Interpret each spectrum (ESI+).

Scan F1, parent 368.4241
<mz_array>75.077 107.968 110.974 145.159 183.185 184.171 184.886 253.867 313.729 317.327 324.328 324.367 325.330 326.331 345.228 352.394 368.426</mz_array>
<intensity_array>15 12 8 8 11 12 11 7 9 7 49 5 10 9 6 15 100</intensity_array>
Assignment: Best ion formula, uncertain: C25H54N+. A better scan would help confirm this. Eluted at 559 s.

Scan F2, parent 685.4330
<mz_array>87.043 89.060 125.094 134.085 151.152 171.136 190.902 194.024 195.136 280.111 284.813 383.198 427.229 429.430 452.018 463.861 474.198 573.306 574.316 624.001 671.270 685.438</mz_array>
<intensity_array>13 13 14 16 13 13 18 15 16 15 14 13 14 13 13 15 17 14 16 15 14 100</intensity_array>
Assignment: Best ion formula, uncertain: C42H63NaO4P+. Another ion of the same compound would help confirm this. Eluted at 601 s.

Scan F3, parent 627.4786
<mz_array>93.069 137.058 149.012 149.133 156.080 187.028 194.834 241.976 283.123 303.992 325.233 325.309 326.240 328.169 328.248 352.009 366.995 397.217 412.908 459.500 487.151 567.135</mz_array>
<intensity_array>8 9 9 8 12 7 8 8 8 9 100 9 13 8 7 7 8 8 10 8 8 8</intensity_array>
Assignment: Small ions: 149.133 C11H17+. No confident formula. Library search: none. Eluted at 458 s.

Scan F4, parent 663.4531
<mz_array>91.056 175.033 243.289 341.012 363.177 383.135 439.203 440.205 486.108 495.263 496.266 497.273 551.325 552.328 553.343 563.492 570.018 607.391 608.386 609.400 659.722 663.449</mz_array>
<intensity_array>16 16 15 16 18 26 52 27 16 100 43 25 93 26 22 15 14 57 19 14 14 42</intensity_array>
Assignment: Tentatively Tris(2,4-di-tert-butylphenyl)phosphate, CC(C)(C)c1ccc(OP(=O)(Oc2ccc(C(C)(C)C)cc2C(C)(C)C)Oc2ccc(C(C)(C)C)cc2C(C)(C)C)c(C(C)(C)C)c1 or a related isomer (C42H63O4P, [M+H]+). Some main peaks are unassigned, so the spectrum may be mixed. Eluted at 496 s.

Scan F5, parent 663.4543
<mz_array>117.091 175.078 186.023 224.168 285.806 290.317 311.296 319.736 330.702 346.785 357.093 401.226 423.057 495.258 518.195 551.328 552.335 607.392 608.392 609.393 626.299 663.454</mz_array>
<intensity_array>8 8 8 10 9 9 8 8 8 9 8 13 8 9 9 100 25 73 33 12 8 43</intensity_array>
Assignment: Likely formula C42H63O4P ([M+H]+, ion C42H64O4P+). Likely class: Organic phosphoric acids and derivatives. Eluted at 609 s.
Fragment ions: 663.454 C42H64O4P+ (precursor); 607.392 C38H56O4P+; 551.328 C34H48O4P+; 401.226 C24H34O3P+
Candidates for C42H63O4P [M+H]+, with the chance of each: Tris(2,4-di-tert-butylphenyl)phosphate, CC(C)(C)c1ccc(OP(=O)(Oc2ccc(C(C)(C)C)cc2C(C)(C)C)Oc2ccc(C(C)(C)C)cc2C(C)(C)C)c(C(C)(C)C)c1 (0.42); tris(2,6-ditert-butylphenyl) phosphate, CC(C)(C)c1cccc(C(C)(C)C)c1OP(=O)(Oc1c(C(C)(C)C)cccc1C(C)(C)C)Oc1c(C(C)(C)C)cccc1C(C)(C)C (0.03); other (0.55)

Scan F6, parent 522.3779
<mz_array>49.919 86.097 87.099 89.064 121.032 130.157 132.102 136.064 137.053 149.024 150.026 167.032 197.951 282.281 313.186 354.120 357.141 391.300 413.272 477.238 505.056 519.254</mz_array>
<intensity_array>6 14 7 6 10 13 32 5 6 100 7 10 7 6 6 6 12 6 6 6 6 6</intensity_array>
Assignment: Best ion formula, uncertain: C30H52NO6+. Eluted at 590 s.
Fragment ions: 391.300 C28H39O+; 149.024 C8H5O3+; 132.102 C6H14NO2+; 86.097 C5H12N+

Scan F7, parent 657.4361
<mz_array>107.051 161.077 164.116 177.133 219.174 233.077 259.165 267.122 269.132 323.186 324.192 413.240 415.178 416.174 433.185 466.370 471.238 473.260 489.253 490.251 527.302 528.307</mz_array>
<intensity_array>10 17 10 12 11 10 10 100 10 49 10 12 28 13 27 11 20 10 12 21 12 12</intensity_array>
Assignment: Likely formula C39H60O8 ([M+H]+, ion C39H61O8+). A better scan would help confirm this. Eluted at 513 s.
Fragment ions: 527.302 C31H43O7+; 471.238 C27H35O7+; 433.185 C23H29O8+; 323.186 C18H27O5+; 269.132 C21H17+; 267.122 C14H19O5+; 219.174 C15H23O+
Candidates for C39H60O8 [M+H]+, with the chance of each: CC(C)(C)c1cc(CCC(=O)OCC(CO)(CO)COC(=O)CCc2cc(C(C)(C)C)c(O)c(C(C)(C)C)c2)cc(C(C)(C)C)c1O (0.24); CC(C)(C)c1cc(CCC(=O)OCC(C)(COC(=O)CCc2cc(C(C)(C)C)c(O)c(C(C)(C)C)c2)C(O)O)cc(C(C)(C)C)c1O (0.07); CC(C)(C)c1cc(CCC(=O)OCOCCCOCOC(=O)CCc2cc(C(C)(C)C)c(O)c(C(C)(C)C)c2)cc(C(C)(C)C)c1O (0.03); other (0.66)

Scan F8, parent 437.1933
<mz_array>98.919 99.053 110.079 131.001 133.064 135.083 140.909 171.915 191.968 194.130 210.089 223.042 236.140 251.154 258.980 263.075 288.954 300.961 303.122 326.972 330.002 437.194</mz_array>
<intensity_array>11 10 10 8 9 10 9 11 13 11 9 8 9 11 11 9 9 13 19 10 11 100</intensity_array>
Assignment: Best ion formula, uncertain: C24H30NaO6+. Eluted at 367 s.

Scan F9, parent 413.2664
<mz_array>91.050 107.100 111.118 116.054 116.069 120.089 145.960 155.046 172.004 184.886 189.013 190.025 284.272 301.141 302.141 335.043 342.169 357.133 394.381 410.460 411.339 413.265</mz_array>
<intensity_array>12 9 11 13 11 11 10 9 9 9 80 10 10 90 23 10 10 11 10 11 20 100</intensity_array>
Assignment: Tentatively Diisooctyl phthalate, CC(C)CCCCCOC(=O)c1ccccc1C(=O)OCCCCCC(C)C or a related isomer (C24H38O4, [M+Na]+). Eluted at 588 s.

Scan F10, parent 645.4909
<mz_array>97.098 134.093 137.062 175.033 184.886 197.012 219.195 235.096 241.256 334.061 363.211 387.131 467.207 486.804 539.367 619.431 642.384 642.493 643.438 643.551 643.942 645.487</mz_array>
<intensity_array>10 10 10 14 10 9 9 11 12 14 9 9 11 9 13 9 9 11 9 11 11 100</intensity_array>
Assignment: Best ion formula, uncertain: C34H70NaO9+. Another ion of the same compound would help confirm this. Eluted at 602 s.

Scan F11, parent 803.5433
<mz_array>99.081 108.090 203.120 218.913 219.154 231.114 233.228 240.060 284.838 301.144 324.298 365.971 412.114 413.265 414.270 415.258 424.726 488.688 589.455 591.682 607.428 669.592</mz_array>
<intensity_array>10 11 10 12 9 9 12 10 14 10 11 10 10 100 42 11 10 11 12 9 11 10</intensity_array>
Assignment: Best ion formula, uncertain: C48H76NaO8+. Eluted at 590 s.
Fragment ions: 607.428 C37H60NaO5+; 301.144 C18H21O4+; 99.081 C6H11O+

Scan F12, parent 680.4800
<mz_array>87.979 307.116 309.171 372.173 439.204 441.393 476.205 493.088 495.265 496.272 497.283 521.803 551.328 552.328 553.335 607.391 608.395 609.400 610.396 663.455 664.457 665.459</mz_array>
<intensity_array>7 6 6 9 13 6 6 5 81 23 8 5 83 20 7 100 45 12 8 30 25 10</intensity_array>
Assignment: Likely Tris(2,4-di-tert-butylphenyl)phosphate, CC(C)(C)c1ccc(OP(=O)(Oc2ccc(C(C)(C)C)cc2C(C)(C)C)Oc2ccc(C(C)(C)C)cc2C(C)(C)C)c(C(C)(C)C)c1 or a close isomer (C42H63O4P, [M+NH4]+). Likely class: Organic phosphoric acids and derivatives. Eluted at 541 s.
Fragment ions: 663.455 C42H64O4P+; 610.396 C37H57NO4P+; 607.391 C38H56O4P+; 551.328 C34H48O4P+; 497.283 C30H42O4P+; 495.265 C30H40O4P+; 439.204 C26H32O4P+
Candidates for C42H63O4P [M+NH4]+, with the chance of each: Tris(2,4-di-tert-butylphenyl)phosphate, CC(C)(C)c1ccc(OP(=O)(Oc2ccc(C(C)(C)C)cc2C(C)(C)C)Oc2ccc(C(C)(C)C)cc2C(C)(C)C)c(C(C)(C)C)c1 (0.42); other (0.58)

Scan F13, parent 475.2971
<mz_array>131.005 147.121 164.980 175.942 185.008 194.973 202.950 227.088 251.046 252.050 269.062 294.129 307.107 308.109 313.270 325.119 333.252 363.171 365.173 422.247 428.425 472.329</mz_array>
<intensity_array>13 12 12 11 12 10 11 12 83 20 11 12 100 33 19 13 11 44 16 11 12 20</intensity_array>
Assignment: Best ion formula, uncertain: C28H44O4P+. Likely class: Organic phosphoric acids and derivatives. Eluted at 507 s.
Fragment ions: 363.171 C20H28O4P+; 333.252 C18H38O3P+; 307.107 C16H20O4P+; 251.046 C12H12O4P+
Candidates for C28H43O4P [M+H]+, with the chance of each: CC(C)(C)CC(C)(C)c1ccc(OP(=O)(O)Oc2ccc(C(C)(C)CC(C)(C)C)cc2)cc1 (0.38); bis(2,4-ditert-butylphenyl) hydrogen phosphate, CC(C)(C)c1ccc(OP(=O)(O)Oc2ccc(C(C)(C)C)cc2C(C)(C)C)c(C(C)(C)C)c1 (0.11); bis(4-tert-butylphenyl) 2-ethylhexyl phosphate, CCCCC(CC)COP(=O)(Oc1ccc(C(C)(C)C)cc1)Oc1ccc(C(C)(C)C)cc1 (0.08); bis(4-octylphenyl) hydrogen phosphate, CCCCCCCCc1ccc(OP(=O)(O)Oc2ccc(CCCCCCCC)cc2)cc1 (0.06); other (0.37)

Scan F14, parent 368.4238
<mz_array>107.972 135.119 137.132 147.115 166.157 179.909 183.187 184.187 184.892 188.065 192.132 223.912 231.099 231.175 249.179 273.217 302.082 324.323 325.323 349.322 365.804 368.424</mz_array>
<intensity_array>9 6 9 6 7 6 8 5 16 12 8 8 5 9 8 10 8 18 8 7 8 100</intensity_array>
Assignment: Best ion formula, uncertain: C25H54N+. A better scan would help confirm this. Eluted at 591 s.

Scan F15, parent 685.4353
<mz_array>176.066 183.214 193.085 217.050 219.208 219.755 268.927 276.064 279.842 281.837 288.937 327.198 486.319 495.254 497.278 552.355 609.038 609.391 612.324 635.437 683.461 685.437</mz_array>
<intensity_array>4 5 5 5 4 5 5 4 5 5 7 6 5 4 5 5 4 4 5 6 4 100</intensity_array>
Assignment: Composition C42H63NaO4P+; not identified further. Another ion of the same compound would help confirm this. Eluted at 489 s.

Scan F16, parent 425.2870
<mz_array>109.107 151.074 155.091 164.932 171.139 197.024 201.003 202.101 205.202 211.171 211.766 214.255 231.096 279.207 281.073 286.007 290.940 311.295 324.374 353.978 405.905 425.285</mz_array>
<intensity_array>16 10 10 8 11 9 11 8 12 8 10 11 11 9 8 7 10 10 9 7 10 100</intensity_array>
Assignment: Best ion formula, uncertain: C22H42NaO6+. A better scan would help confirm this. Eluted at 517 s.

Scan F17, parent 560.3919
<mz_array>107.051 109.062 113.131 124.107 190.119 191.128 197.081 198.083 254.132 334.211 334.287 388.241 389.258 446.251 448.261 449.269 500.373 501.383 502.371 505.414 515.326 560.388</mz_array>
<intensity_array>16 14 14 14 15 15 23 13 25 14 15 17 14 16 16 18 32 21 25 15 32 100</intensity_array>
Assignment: Best ion formula, uncertain: C31H55NNaO6+. A better scan would help confirm this. Eluted at 582 s.

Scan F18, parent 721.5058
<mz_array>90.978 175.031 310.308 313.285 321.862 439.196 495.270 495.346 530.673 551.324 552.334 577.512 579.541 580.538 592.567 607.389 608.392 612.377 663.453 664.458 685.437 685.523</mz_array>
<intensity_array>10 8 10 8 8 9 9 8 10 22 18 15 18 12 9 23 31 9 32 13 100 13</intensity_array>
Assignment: Best ion formula, uncertain: C44H70N2O4P+. Another ion of the same compound would help confirm this. Eluted at 537 s.

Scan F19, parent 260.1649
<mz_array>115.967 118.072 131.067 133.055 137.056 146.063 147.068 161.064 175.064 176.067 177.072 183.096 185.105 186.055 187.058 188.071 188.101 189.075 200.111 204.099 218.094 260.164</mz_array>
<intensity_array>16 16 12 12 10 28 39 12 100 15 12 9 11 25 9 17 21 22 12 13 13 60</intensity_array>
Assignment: Composition C16H22NO2+; not identified further. Some main peaks are unassigned, so the spectrum may be mixed. Eluted at 580 s.

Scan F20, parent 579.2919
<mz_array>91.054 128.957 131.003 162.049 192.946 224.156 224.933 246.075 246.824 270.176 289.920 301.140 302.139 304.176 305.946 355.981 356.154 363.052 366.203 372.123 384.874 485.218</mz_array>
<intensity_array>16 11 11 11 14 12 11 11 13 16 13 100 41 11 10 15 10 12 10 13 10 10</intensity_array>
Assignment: Best ion formula, uncertain: C32H44NaO8+. A better scan would help confirm this. Eluted at 442 s.

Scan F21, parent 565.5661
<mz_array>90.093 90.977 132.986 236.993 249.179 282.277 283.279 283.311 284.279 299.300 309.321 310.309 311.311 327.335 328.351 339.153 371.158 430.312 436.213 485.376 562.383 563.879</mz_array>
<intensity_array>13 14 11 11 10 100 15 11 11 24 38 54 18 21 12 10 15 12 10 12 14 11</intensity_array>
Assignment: Best ion formula, uncertain: C36H73N2O2+. Some main peaks are unassigned, so the spectrum may be mixed. Eluted at 614 s.

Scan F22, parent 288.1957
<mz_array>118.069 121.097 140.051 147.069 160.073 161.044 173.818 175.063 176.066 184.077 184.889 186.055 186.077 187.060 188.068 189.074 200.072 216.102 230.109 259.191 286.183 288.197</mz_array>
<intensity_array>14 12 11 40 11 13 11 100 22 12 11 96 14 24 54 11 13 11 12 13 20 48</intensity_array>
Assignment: Composition C18H26NO2+; not identified further. Some main peaks are unassigned, so the spectrum may be mixed. Eluted at 585 s.

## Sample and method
MS platform: maXis
Run type: blank
Title: CF Strains Todd Hewitt Agar
Tags: Cystic fibrosis, bacterial isolates
